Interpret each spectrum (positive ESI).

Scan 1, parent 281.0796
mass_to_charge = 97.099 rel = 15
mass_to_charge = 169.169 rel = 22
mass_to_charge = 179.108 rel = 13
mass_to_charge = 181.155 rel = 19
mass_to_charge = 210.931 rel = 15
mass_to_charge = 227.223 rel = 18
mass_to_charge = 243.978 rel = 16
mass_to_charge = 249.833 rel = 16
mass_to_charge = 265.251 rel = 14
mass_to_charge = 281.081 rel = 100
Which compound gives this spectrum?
No formula scored well. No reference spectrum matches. Elutes at 624 s.

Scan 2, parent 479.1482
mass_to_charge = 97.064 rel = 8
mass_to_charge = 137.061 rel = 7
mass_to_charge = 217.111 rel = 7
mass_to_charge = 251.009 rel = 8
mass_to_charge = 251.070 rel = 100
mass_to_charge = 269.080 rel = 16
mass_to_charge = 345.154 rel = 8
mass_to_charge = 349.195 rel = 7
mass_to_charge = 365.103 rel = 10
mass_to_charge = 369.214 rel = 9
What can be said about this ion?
The ion is C28H24NaO6+. This scan alone may not settle the call. Elutes at 626 s.
Peak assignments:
365.103: C21H17O6+ loss of C7H7Na
269.080: C16H13O4+
251.070: C16H11O3+
97.064: C6H9O+

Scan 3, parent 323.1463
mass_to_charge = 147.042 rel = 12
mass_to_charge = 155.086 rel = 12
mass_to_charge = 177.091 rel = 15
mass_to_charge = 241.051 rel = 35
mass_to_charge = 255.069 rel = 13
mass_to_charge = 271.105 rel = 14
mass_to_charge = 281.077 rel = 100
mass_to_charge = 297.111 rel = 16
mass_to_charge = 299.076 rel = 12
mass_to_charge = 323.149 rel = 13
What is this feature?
Fragments with one fitting formula: 155.086 C12H11+. No formula scored well. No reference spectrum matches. Elutes at 630 s.

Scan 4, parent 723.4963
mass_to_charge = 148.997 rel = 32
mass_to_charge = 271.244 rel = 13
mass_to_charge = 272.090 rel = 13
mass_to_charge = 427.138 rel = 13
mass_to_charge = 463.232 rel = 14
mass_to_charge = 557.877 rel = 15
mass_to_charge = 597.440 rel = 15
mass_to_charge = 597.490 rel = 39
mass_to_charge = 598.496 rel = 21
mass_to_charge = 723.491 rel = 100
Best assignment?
The ion is C41H72O8P+. This scan alone may not settle the call. Elutes at 631 s.

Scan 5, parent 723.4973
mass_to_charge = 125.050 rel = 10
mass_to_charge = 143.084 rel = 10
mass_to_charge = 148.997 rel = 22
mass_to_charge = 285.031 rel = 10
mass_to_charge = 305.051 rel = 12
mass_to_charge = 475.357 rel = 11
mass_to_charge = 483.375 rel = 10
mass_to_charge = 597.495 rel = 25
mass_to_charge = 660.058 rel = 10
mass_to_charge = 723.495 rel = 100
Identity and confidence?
The ion is C41H72O8P+. This scan alone may not settle the call. Elutes at 632 s.

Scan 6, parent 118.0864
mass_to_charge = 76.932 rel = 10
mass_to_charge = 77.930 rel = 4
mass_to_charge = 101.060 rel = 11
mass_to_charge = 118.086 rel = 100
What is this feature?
The ion is C5H12NO2+. Elutes at 634 s.

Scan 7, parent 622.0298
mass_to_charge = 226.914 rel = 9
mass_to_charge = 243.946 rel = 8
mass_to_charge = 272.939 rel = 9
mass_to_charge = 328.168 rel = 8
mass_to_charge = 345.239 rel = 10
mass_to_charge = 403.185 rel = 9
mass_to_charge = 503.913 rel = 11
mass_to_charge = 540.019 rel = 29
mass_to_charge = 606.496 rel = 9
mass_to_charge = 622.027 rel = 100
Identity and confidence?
No formula scored well. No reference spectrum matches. Elutes at 635 s.

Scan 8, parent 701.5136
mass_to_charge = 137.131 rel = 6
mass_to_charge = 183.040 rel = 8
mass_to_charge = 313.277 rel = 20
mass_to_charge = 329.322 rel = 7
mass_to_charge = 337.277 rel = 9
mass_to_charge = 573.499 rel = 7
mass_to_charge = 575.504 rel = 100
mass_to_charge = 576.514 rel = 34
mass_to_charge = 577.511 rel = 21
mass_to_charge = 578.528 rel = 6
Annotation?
Tentatively 1-palmitoyl-2-linoleoyl-glycero-3-phosphoethanol, CCCCCC=CCC=CCCCCCCCC(=O)OC(COC(=O)CCCCCCCCCCCCCCC)COP(=O)(O)OCC or a related isomer (C39H73O8P, [M+H]+). This scan alone may not settle the call. Elutes at 636 s.
Peak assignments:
575.504: C37H67O4+ loss of C2H7O4P
573.499: C34H70O4P+ loss of C5H4O4
137.131: C10H17+
Ranked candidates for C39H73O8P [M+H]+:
1-palmitoyl-2-linoleoyl-glycero-3-phosphoethanol, CCCCCC=CCC=CCCCCCCCC(=O)OC(COC(=O)CCCCCCCCCCCCCCC)COP(=O)(O)OCC, p=12%
CCCC=CCCCCCCCC(=O)OCC(COP(=O)(O)OCC)OC(=O)CCCCCCCCCC=CCCCCCCCCC, p=6%
CCCC=CCC=CCCCCCCCC(=O)OC(COC(=O)CCCCCCCCCCCCCCCCC)COP(=O)(O)OCC, p=4%
CCCCCCCC=CCCCCCCCC(=O)OCC(COP(=O)(O)OCC)OC(=O)CCCCCCCC=CCCCCCCC, p=4%
CCCCCCC=CCC=CCCCCCCCC(=O)OC(COC(=O)CCCCCCCCCCCCCC)COP(=O)(O)OCC, p=4%
none of these, p=70%

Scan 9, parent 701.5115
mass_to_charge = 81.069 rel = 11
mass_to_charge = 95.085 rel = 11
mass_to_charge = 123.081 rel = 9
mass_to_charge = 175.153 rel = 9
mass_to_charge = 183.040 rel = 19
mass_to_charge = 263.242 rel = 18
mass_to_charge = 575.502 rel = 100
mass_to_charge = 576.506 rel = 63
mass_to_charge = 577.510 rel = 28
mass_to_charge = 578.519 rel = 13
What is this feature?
C39H74O8P+; most likely C39H73O8P as [M+H]+. No structure assigned. Class: Glycerophospholipids. Elutes at 637 s.
Peak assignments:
575.502: C37H67O4+ loss of C2H7O4P
123.081: C8H11O+
95.085: C7H11+
Ranked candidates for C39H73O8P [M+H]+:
1-palmitoyl-2-linoleoyl-glycero-3-phosphoethanol, CCCCCC=CCC=CCCCCCCCC(=O)OC(COC(=O)CCCCCCCCCCCCCCC)COP(=O)(O)OCC, p=20%
CCCCCCC=CCC=CCCCCCCCC(=O)OC(COC(=O)CCCCCCCCCCCCCC)COP(=O)(O)OCC, p=6%
CCCCCC=CCC=CCCCCCCCCCC(=O)OC(COC(=O)CCCCCCCCCCCCC)COP(=O)(O)OCC, p=5%
CCCCCC=CCC=CCCCCCCCCCCCC(=O)OC(COC(=O)CCCCCCCCCCC)COP(=O)(O)OCC, p=5%
CCCCCCCC=CCCCCCCCC(=O)OCC(COP(=O)(O)OCC)OC(=O)CCCCCCCC=CCCCCCCC, p=5%
none of these, p=59%

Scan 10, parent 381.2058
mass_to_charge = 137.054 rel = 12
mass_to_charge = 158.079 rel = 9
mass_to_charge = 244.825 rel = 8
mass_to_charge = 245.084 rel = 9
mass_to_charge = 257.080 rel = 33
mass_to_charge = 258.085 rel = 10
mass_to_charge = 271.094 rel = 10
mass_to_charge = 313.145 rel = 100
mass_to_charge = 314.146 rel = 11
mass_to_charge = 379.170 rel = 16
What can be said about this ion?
Tentative composition C24H29O4+. This scan alone may not settle the call. Elutes at 637 s.

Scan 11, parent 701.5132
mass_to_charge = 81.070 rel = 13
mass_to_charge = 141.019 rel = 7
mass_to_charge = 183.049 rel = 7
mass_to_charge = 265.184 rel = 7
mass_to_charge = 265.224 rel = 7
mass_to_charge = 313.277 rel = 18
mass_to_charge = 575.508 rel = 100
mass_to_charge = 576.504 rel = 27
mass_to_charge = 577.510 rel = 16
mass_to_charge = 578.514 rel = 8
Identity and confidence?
Tentative composition C39H74O8P+. This scan alone may not settle the call. Elutes at 638 s.

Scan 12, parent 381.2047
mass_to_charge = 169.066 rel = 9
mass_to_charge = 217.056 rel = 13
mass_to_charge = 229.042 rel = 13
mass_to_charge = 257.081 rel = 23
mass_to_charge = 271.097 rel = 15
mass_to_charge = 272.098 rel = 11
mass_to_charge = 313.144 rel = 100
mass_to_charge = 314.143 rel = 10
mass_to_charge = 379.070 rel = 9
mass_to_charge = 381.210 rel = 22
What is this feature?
Tentative composition C24H29O4+. This scan alone may not settle the call. Elutes at 638 s.
Peak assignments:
381.210: precursor
313.144: C19H21O4+ loss of C5H8
271.097: C16H15O4+ loss of C8H14
257.081: C15H13O4+ loss of C9H16

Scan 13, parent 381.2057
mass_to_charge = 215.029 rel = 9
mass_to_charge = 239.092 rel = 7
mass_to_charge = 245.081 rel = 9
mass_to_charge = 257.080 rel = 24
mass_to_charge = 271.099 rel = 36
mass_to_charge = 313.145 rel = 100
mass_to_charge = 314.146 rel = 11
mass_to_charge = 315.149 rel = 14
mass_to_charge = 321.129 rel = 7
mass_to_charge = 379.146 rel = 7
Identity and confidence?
Tentative composition C24H29O4+. This scan alone may not settle the call. Elutes at 639 s.
Peak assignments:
313.145: C19H21O4+ loss of C5H8
257.080: C15H13O4+ loss of C9H16
245.081: C14H13O4+ loss of C10H16

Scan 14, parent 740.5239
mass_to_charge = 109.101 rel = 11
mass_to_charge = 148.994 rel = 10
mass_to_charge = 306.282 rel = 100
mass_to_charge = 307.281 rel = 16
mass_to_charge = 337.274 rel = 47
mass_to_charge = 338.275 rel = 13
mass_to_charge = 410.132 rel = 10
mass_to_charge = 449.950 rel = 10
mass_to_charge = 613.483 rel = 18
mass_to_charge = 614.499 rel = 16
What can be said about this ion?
The ion is C41H75NO8P+. Elutes at 646 s.

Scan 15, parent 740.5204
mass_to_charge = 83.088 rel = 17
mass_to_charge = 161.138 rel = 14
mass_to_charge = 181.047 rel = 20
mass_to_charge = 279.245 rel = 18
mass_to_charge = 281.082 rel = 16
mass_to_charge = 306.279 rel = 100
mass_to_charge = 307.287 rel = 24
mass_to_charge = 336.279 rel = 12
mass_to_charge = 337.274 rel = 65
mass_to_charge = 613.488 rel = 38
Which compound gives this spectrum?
Tentative composition C41H75NO8P+. Class: Glycerophospholipids. Elutes at 649 s.
Peak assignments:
337.274: C21H37O3+
306.279: C20H36NO+
281.082: C17H13O4+

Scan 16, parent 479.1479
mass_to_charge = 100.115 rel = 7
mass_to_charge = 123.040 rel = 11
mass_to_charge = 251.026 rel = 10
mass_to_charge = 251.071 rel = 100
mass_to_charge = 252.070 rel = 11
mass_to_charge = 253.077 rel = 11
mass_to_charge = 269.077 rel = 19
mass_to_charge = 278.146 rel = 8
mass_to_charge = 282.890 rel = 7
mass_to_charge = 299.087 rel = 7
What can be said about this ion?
The ion is C28H24NaO6+. This scan alone may not settle the call. Elutes at 652 s.
Peak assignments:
269.077: C14H14NaO4+
251.071: C16H11O3+

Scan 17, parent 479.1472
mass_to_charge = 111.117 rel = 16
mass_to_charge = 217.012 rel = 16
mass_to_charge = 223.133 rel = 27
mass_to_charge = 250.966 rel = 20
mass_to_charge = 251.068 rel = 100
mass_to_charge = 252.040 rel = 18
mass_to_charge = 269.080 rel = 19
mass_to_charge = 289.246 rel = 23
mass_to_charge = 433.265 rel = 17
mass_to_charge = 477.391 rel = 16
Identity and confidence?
The ion is C28H24NaO6+. This scan alone may not settle the call. Elutes at 655 s.

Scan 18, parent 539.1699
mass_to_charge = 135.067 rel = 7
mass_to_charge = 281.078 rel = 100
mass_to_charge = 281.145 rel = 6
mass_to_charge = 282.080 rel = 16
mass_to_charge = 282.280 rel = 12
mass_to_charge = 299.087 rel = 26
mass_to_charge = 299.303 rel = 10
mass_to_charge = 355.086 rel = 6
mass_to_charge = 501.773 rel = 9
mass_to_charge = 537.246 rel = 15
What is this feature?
Tentative composition C30H28NaO8+. This scan alone may not settle the call. Elutes at 657 s.
Peak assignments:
281.078: C15H14NaO4+

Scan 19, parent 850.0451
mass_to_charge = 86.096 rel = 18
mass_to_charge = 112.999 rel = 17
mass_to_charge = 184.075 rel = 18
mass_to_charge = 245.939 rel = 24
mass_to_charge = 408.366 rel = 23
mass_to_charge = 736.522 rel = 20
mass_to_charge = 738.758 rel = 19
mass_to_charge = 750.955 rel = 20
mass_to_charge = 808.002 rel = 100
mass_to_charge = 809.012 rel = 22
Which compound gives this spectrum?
Fragments with one fitting formula: 86.096 C5H12N+. No formula scored well. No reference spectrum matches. Elutes at 657 s.

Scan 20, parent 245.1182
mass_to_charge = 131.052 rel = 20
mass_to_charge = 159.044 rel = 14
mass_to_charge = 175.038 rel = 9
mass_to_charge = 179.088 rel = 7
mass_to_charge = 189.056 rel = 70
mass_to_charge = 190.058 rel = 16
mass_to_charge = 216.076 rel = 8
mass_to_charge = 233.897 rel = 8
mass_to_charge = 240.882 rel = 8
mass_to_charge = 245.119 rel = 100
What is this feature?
Mass differences fit C4H8 to 189.056. No formula scored well. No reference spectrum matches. Elutes at 658 s.

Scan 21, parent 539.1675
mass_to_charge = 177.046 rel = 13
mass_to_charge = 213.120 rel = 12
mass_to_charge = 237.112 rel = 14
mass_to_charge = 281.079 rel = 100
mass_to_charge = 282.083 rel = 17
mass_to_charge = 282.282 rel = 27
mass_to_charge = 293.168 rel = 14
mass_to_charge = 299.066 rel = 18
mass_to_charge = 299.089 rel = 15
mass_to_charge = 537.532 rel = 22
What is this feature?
Tentative composition C30H28NaO8+. Elutes at 658 s.

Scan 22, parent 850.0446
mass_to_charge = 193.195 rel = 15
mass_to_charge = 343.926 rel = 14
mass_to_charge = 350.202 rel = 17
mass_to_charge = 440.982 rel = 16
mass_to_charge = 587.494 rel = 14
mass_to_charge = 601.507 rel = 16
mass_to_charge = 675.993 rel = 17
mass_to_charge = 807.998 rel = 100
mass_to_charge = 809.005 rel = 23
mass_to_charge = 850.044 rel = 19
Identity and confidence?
Mass differences fit C3H6 to 807.998. No formula scored well. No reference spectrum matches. Elutes at 659 s.

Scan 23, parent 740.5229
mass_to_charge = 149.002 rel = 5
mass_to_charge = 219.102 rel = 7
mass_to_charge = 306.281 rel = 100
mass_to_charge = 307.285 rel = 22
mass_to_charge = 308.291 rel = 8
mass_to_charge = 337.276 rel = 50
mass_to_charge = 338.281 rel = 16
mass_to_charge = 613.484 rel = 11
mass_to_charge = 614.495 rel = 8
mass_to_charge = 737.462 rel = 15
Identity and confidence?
The ion is C41H75NO8P+. Elutes at 659 s.

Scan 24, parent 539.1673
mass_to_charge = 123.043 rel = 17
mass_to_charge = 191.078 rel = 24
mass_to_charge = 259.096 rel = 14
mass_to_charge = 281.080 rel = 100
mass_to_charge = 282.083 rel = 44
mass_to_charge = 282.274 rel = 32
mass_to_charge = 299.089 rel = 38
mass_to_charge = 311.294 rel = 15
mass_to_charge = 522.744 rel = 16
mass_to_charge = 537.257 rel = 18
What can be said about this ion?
Tentative composition C30H28NaO8+. Much of the strong signal is not assigned to this ion. Elutes at 659 s.

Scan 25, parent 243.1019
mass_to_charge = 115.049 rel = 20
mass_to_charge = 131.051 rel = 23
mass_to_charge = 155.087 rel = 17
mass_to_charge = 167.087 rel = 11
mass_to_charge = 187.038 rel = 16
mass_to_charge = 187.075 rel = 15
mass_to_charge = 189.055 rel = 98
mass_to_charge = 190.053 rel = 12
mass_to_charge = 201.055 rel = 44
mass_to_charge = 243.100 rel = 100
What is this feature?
Mass differences fit C3H6 to 201.055, C4H8 to 187.038. Tentative formulas, best first: C15H15O3+ 0.61. Under C15H15O3+: assigned ions: 201.055 C12H9O3+, 189.055 C11H9O3+, 187.075 C12H11O2+, 187.038 C11H7O3+. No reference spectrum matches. Elutes at 660 s.

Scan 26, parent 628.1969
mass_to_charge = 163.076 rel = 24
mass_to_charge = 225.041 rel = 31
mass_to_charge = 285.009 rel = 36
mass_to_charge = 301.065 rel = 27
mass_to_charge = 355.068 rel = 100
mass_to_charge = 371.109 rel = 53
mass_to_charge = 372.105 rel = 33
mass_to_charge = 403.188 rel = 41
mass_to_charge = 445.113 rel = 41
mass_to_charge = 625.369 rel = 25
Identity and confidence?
Reads as siloxane background ion. This scan alone may not settle the call. Elutes at 663 s.

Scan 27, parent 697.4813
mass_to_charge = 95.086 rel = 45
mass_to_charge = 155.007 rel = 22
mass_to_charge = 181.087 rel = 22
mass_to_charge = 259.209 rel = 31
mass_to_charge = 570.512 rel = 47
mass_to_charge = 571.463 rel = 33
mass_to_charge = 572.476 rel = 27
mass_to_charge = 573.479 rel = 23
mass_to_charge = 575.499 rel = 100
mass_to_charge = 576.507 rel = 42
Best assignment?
The ion is C39H70O8P+. This scan alone may not settle the call. Elutes at 663 s.

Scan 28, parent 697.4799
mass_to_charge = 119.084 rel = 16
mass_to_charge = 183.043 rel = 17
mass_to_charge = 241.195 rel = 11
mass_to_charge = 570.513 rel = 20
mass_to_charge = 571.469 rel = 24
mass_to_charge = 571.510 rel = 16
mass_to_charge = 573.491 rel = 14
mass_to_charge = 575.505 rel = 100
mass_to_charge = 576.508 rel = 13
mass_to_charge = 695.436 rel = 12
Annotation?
C39H70O8P+; most likely C39H69O8P as [M+H]+. No structure assigned. This scan alone may not settle the call. Elutes at 664 s.
Peak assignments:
575.505: C37H67O4+ loss of C2H3O4P
571.510: C38H67O3+ loss of CH3O5P
571.469: C37H63O4+ loss of C2H7O4P
241.195: C18H25+
183.043: C12H7O2+
Ranked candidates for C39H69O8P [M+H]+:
CCC=CCC=CCC=CCCCCCCCC(=O)OC(COC(=O)CCCCCCCC=CCCCCCC)COP(=O)(O)OCC, p=11%
CCC=CCC=CCC=CCCCCCCCCCC(=O)OC(COC(=O)CCCCCCCC=CCCCC)COP(=O)(O)OCC, p=9%
CCC=CCC=CCC=CCCCCCC(=O)OC(COC(=O)CCCCCCCC=CCCCCCCCC)COP(=O)(O)OCC, p=7%
CCC=CCC=CCC=CCC=CCCCCC(=O)OC(COC(=O)CCCCCCCCCCCCCCC)COP(=O)(O)OCC, p=6%
CCC=CCC=CCC=CCC=CCCCCCCCCC(=O)OC(COC(=O)CCCCCCCCCCC)COP(=O)(O)OCC, p=5%
none of these, p=62%

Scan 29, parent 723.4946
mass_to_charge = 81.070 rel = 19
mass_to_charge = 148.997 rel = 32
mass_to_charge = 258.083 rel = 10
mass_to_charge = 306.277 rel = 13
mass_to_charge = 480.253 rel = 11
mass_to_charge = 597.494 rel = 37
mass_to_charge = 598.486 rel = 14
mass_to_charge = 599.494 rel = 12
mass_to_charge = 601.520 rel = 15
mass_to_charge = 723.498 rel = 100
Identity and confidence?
Tentative composition C41H72O8P+. This scan alone may not settle the call. Elutes at 665 s.

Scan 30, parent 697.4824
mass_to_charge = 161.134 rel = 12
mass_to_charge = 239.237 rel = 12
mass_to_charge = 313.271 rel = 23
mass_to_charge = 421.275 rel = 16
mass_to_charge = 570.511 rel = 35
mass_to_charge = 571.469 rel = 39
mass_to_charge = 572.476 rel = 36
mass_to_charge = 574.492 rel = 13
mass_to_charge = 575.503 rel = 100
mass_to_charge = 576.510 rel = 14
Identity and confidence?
The ion is C39H70O8P+. This scan alone may not settle the call. Elutes at 665 s.

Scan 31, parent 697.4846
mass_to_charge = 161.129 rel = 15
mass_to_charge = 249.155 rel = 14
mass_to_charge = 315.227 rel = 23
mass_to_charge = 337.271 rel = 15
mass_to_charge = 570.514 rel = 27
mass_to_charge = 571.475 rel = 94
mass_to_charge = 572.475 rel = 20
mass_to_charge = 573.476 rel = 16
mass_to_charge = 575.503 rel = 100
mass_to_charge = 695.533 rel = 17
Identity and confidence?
Tentative composition C39H70O8P+. This scan alone may not settle the call. Elutes at 666 s.

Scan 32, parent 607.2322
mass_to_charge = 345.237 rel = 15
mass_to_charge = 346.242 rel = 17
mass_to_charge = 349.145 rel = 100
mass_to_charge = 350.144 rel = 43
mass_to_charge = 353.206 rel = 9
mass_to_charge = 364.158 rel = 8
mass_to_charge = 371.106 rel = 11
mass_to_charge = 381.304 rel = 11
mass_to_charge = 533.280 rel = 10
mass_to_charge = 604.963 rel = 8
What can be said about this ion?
Tentative formulas, best first: C29H39N2O10S+ 0.09. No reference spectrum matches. Elutes at 666 s.

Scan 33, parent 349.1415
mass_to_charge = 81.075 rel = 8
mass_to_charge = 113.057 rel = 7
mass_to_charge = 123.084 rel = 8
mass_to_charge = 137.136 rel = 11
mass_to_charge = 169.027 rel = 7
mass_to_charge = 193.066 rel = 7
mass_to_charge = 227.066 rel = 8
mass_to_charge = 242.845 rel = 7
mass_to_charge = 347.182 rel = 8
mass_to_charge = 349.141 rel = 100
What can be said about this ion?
The ion is C20H22NaO4+. Another ion of the same compound would help confirm this. Elutes at 667 s.

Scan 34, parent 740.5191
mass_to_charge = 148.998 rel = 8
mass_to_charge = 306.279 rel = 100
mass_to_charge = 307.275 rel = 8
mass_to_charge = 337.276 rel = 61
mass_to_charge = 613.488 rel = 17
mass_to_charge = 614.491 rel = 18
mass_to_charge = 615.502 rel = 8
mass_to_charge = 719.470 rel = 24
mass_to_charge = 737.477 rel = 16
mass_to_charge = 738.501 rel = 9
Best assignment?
Tentatively LNAPE 18:2/N-18:2, CCCCCC=CCC=CCCCCCCCC(=O)NCCOP(=O)(O)OCC(O)COC(=O)CCCCCCCC=CCC=CCCCCC or a related isomer (C41H74NO8P, [M+H]+). This scan alone may not settle the call. Elutes at 668 s.
Peak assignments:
614.491: C35H69NO5P+ loss of C6H6O3
337.276: C24H35N+•
306.279: C20H36NO+
Ranked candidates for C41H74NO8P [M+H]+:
LNAPE 18:2/N-18:2, CCCCCC=CCC=CCCCCCCCC(=O)NCCOP(=O)(O)OCC(O)COC(=O)CCCCCCCC=CCC=CCCCCC, p=17%
CCCCCC=CCC=CCCCCCCCC(=O)NCCOP(=O)(O)OCC(O)COC(=O)CCCCCCCC=CC=CCCCCCC, p=13%
none of these, p=70%

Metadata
MS platform: maXis 4G
Sample: method: maXis 4G LC-MS; run type: blank
Title: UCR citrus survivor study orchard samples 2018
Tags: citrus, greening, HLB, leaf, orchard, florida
